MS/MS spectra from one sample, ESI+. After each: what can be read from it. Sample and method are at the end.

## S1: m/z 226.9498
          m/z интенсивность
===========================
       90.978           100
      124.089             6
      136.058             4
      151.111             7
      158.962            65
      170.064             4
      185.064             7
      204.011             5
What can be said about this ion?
Likely salt cluster ion: C3HO4F3Na3+. A better scan would help confirm this. (p = 0.95). Retention time: 14.5 min.

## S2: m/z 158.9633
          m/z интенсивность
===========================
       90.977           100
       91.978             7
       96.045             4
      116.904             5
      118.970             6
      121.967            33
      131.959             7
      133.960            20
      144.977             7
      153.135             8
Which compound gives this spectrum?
Reads as inorganic or metal-containing ion. (p = 0.80). Retention time: 14.5 min.

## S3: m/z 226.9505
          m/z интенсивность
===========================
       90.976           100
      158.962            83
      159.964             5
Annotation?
Reads as inorganic or metal-containing ion. (p = 0.80). Retention time: 14.5 min.

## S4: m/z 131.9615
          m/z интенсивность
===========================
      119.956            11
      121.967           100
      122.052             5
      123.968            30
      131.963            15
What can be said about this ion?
Reads as inorganic or metal-containing ion. A better scan would help confirm this. (p = 0.78). Retention time: 14.6 min.

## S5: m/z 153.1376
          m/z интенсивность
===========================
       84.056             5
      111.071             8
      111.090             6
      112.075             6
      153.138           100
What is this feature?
Ion formula C9H17N2+; adduct and structure open. A better scan would help confirm this. Retention time: 14.6 min.

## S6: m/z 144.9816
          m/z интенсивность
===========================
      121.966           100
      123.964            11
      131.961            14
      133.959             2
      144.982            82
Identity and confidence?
Reads as inorganic or metal-containing ion. (p = 0.80). Retention time: 14.6 min.

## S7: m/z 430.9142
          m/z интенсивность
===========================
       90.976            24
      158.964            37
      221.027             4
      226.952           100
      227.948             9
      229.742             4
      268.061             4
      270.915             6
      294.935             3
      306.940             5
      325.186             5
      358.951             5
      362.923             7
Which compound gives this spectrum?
Reads as inorganic or metal-containing ion. (p = 0.80). Retention time: 14.6 min.

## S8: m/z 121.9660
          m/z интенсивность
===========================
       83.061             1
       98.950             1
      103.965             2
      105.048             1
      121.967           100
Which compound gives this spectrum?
Reads as inorganic or metal-containing ion. A better scan would help confirm this. (p = 0.78). Retention time: 14.6 min.

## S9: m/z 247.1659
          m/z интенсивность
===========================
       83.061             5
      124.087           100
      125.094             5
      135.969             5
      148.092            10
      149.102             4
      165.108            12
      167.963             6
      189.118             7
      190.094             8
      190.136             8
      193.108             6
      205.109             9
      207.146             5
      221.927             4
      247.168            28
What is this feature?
Ion formula C12H19N6+; adduct and structure open. A better scan would help confirm this. (p = 0.97). Retention time: 14.6 min.
Peaks: 83.061 C4H7N2+ loss of C8H12N4 | 124.087 C6H10N3+ loss of C6H9N3 | 247.168 C12H19N6+ precursor

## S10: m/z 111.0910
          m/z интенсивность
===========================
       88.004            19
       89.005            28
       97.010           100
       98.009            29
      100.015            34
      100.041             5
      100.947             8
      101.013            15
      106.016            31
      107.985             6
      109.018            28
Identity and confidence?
Best ion formula, uncertain: C6H11N2+. A better scan would help confirm this. Some main peaks are unassigned, so the spectrum may be mixed. Retention time: 14.6 min.

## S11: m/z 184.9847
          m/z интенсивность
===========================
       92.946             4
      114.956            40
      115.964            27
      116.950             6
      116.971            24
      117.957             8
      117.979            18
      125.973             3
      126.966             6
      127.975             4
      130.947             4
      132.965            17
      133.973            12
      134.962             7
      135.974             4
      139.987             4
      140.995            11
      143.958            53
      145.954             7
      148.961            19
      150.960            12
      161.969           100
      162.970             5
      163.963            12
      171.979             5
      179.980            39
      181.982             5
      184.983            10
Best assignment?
Reads as inorganic or metal-containing ion. (p = 0.80). Retention time: 14.7 min.

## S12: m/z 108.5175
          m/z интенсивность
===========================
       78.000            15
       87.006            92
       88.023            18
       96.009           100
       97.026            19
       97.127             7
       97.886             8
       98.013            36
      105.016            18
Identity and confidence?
Unknown. Retention time: 14.7 min.

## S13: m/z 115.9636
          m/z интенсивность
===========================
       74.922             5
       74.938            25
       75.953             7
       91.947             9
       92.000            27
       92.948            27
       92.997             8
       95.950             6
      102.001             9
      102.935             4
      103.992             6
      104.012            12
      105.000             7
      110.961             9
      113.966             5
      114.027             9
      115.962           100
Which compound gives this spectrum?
Reads as inorganic or metal-containing ion. A better scan would help confirm this. (p = 0.77). Retention time: 14.7 min.

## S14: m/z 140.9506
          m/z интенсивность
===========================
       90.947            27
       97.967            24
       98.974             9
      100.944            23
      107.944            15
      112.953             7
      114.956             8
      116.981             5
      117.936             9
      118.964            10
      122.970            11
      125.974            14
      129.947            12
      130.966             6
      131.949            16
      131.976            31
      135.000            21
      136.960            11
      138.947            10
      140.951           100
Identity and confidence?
Reads as inorganic or metal-containing ion. A better scan would help confirm this. (p = 0.75). Retention time: 14.7 min.

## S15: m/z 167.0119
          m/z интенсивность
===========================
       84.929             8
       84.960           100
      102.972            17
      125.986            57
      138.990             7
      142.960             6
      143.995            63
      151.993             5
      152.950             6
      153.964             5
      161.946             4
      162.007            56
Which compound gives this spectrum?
Reads as inorganic or metal-containing ion. (p = 0.80). Retention time: 14.7 min.

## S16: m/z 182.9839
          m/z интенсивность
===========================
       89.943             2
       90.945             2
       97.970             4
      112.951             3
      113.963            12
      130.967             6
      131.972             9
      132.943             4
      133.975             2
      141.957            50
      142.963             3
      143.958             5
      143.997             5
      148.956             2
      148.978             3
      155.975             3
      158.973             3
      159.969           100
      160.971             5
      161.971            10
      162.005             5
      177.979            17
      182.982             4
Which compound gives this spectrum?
Reads as inorganic or metal-containing ion. (p = 0.80). Retention time: 14.7 min.

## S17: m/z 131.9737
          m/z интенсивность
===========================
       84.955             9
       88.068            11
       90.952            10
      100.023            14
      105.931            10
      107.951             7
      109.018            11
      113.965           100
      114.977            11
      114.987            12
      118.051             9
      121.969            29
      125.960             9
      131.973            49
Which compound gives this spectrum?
Likely iron adduct ion: FeC2H6NO2+. A better scan would help confirm this. (p = 0.95). Retention time: 14.8 min.

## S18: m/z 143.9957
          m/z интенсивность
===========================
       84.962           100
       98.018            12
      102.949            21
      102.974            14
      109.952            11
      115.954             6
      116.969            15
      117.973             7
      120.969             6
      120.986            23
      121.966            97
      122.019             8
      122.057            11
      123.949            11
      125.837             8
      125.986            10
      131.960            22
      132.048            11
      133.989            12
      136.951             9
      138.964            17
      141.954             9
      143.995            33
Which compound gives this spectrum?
Reads as inorganic or metal-containing ion. A better scan would help confirm this. (p = 0.78). Retention time: 14.8 min.

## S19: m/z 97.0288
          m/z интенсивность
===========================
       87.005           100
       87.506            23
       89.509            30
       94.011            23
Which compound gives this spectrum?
Best ion formula, uncertain: C5H5O2+. A better scan would help confirm this. Retention time: 14.9 min.

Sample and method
Sample origin: Citrus sinensis
MS platform: maXis 4G
Study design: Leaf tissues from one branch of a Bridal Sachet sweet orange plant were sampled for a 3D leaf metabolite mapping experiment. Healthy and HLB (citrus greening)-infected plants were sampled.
Extract: ethanol (100%)
Material: leaf
Dataset: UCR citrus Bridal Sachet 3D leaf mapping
